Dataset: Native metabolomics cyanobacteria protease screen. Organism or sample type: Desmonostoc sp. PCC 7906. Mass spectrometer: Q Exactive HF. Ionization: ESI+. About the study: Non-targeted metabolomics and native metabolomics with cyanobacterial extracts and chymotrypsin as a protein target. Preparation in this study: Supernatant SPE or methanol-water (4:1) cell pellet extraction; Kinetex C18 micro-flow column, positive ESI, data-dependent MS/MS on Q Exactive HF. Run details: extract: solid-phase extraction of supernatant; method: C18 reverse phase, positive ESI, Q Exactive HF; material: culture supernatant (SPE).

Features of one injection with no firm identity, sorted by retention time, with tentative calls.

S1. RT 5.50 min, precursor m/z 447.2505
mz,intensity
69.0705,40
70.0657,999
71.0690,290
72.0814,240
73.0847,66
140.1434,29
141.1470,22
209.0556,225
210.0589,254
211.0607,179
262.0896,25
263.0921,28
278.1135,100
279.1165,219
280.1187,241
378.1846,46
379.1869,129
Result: Low-mass fragments fit 72.0814 C4H10N+, 70.0657 C4H8N+.

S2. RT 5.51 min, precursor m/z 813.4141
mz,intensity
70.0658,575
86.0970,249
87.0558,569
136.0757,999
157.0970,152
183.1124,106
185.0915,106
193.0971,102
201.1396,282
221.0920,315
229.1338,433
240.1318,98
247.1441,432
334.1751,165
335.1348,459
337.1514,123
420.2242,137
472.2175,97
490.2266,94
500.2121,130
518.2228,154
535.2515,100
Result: Tentative composition C39H57N8O11+.
Assigned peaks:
70.0658 C4H8N+
86.0970 C5H12N+
87.0558 C3H7N2O+
136.0757 C8H10NO+
157.0970 C7H13N2O2+
183.1124 C9H15N2O2+
185.0915 C6H11N5O2+•
193.0971 C10H13N2O2+
201.1396 C13H17N2+
221.0920 C11H13N2O3+
229.1338 C14H17N2O+
240.1318 C6H18N5O5+
247.1441 C14H19N2O2+
337.1514 C15H21N4O5+
490.2266 C18H32N7O9+
500.2121 C19H30N7O9+
518.2228 C19H32N7O10+
535.2515 C24H35N6O8+

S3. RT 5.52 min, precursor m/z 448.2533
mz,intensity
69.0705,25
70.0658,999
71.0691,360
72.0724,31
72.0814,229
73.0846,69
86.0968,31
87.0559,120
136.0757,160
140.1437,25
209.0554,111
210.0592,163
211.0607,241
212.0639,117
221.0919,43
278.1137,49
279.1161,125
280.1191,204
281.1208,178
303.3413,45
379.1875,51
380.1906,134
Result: Mass differences fit C5H8 to 380.1906. Low-mass fragments fit 136.0757 C8H10NO+, 87.0559 C3H7N2O+, 72.0814 C4H10N+, 70.0658 C4H8N+.

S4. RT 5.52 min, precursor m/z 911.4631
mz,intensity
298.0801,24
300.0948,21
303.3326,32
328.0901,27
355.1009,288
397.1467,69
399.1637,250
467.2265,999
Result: Likely formula C23H32N4O5 ([2M+Na]+, ion C46H64N8NaO10+). Another ion of the same compound would help confirm this.

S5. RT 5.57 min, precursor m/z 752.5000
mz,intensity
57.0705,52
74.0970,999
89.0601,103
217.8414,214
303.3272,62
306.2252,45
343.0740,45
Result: Low-mass fragments fit 89.0601 C4H9O2+, 74.0970 C4H12N+, 57.0705 C4H9+.

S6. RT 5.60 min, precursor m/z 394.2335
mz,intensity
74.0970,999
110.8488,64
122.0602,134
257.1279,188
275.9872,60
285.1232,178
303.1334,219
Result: Formula candidates: C20H32N3O5+, score 0.12. Low-mass fragments fit 122.0602 C7H8NO+, 74.0970 C4H12N+.

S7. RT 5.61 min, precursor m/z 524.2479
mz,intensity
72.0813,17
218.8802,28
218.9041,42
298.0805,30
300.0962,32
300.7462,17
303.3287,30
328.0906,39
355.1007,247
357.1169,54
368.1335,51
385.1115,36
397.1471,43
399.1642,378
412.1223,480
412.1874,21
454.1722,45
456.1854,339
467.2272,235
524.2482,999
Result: Likely formula C25H35N5O6 ([M+Na]+, ion C25H35N5NaO6+). Class: Carboxylic acids and derivatives. Another ion of the same compound would help confirm this.
Assigned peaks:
298.0805 C13H13N3NaO4+
300.0962 C13H15N3NaO4+
328.0906 C14H15N3NaO5+
357.1169 C15H18N4NaO5+
368.1335 C16H19N5NaO4+
399.1642 C18H24N4NaO5+
412.1874 C22H26N3O5+
454.1722 C20H25N5NaO6+ (C5H10 lost)
456.1854 C20H27N5NaO6+ (C5H8 lost)
467.2272 C23H32N4NaO5+ (C2H3NO lost)
524.2482 C25H35N5NaO6+ (precursor)

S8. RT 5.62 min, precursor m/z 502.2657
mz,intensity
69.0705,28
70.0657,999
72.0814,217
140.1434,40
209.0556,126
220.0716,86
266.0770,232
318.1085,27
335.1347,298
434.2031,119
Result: Likely formula C25H35N5O6 ([M+H]+, ion C25H36N5O6+).
Structure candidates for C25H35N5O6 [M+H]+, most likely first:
C=CC(C)(C)NC(C(=O)N1CCCC1c1nc(-c2nc(C(=O)NCC(=O)O)c(C)o2)c(C)o1)C(C)C (in silico), p=0.15
not listed, p=0.85
Assigned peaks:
70.0657 C4H8N+
72.0814 C4H10N+
140.1434 C9H18N+
209.0556 C9H9N2O4+
220.0716 C10H10N3O3+
266.0770 C11H12N3O5+
434.2031 C20H28N5O6+ (C5H8 lost)

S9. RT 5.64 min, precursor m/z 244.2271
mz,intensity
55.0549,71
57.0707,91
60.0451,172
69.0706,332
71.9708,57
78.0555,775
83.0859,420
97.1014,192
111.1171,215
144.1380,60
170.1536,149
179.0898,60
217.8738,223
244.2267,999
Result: Likely formula C14H29NO2 ([M+H]+, ion C14H30NO2+).
Assigned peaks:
55.0549 C4H7+
57.0707 C4H9+
60.0451 C2H6NO+
69.0706 C5H9+
78.0555 C2H8NO2+
83.0859 C6H11+
97.1014 C7H13+
111.1171 C8H15+
144.1380 C8H18NO+
170.1536 C10H20NO+ (C4H10O lost)
244.2267 C14H30NO2+ (precursor)

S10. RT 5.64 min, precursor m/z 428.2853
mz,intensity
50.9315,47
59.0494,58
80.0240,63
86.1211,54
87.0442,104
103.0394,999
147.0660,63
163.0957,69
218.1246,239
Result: Formula candidates: C19H42NO9+, score 0.39. Low-mass fragments fit 147.0660 C6H11O4+, 103.0394 C4H7O3+, 87.0442 C4H7O2+, 59.0494 C3H7O+.

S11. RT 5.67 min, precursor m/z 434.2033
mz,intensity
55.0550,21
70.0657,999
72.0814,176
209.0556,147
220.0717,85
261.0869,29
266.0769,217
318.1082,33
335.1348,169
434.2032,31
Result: Low-mass fragments fit 72.0814 C4H10N+, 70.0657 C4H8N+.

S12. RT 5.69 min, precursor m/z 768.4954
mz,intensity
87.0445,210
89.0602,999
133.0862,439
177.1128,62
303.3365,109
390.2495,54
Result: Likely formula C34H70O17 ([M+NH4]+, ion C34H74NO17+).
Structure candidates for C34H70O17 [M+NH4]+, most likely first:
CCOCCOCCOCCOCCOCCOCCOCCOCCOCCOCCOCCOCCOCCOCCOCCOCCO (in silico), p=0.14
not listed, p=0.86
Assigned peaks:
87.0445 C4H7O2+
89.0602 C4H9O2+
133.0862 C6H13O3+
177.1128 C8H17O4+
390.2495 C19H36NO7+

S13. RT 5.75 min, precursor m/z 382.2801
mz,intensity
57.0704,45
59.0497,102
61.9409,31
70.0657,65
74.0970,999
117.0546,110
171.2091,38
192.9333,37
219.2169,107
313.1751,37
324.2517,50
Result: Formula candidates: C18H40NO7+, score 0.82. Under C18H40NO7+: fragment formulas: 117.0546 C5H9O3+, 59.0497 C3H7O+, 57.0704 C4H9+.

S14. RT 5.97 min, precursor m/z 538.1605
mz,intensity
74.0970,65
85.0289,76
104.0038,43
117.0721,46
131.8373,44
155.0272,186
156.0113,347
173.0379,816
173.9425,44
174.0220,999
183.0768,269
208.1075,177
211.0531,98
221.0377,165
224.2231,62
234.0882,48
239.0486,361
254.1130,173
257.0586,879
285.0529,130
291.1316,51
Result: Low-mass fragments fit 85.0289 C4H5O2+, 74.0970 C4H12N+.

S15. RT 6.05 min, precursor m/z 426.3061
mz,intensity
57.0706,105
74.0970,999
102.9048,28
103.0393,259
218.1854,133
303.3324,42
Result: Formula candidates: C20H44NO8+, score 0.68. Under C20H44NO8+: fragment formulas: 103.0393 C4H7O3+, 57.0706 C4H9+.

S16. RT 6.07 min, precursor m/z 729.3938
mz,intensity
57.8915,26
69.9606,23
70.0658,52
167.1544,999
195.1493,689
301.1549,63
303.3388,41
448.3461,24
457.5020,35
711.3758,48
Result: Low-mass fragments fit 167.1544 C10H19N2+, 70.0658 C4H8N+.

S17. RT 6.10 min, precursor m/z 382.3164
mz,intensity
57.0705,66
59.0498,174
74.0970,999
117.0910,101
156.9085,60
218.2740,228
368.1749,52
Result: Low-mass fragments fit 117.0910 C6H13O2+, 74.0970 C4H12N+, 57.0705 C4H9+.

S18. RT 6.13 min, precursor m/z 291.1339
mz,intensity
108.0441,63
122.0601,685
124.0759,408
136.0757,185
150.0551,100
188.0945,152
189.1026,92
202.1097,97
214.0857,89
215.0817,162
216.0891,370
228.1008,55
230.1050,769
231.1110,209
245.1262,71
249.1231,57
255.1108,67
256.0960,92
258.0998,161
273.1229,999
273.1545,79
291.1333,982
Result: Likely formula C15H18N2O4 ([M+H]+, ion C15H19N2O4+).
Assigned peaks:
108.0441 C6H6NO+
122.0601 C7H8NO+
124.0759 C7H10NO+
136.0757 C8H10NO+
150.0551 C8H8NO2+
188.0945 C11H12N2O+•
189.1026 C11H13N2O+
215.0817 C12H11N2O2+ (C3H8O2 lost)
216.0891 C12H12N2O2+•
230.1050 C13H14N2O2+•
249.1231 C13H17N2O3+ (C2H2O lost)
258.0998 C14H14N2O3+•
291.1333 C15H19N2O4+ (precursor)

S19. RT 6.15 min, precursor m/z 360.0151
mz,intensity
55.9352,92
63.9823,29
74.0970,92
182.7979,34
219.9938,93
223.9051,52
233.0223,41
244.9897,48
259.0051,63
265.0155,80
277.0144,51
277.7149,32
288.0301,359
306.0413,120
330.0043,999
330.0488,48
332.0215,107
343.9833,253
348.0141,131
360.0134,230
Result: Formula candidates: C13H12Cl2N3O5+, score 0.24. Mass differences fit CO to 332.0215, CH2O to 330.0043. Low-mass fragments fit 74.0970 C4H12N+.

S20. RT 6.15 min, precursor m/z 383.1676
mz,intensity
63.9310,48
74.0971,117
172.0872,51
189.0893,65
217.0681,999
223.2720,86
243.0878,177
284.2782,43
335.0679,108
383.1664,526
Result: Formula candidates: C15H23N6O6+, score 0.35. Low-mass fragments fit 172.0872 C10H10N3+, 74.0971 C4H12N+.

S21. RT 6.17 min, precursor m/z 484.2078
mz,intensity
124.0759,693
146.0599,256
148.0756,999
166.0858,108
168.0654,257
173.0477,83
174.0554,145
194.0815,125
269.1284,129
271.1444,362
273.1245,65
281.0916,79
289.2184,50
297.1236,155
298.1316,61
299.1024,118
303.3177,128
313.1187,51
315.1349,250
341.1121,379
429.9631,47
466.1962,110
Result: Low-mass fragments fit 148.0756 C9H10NO+, 146.0599 C9H8NO+, 124.0759 C7H10NO+.

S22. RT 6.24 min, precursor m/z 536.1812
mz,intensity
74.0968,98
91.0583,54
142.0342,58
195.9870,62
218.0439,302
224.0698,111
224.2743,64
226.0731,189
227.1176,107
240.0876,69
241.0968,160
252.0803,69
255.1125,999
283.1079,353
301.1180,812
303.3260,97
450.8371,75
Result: Low-mass fragments fit 74.0968 C4H12N+.
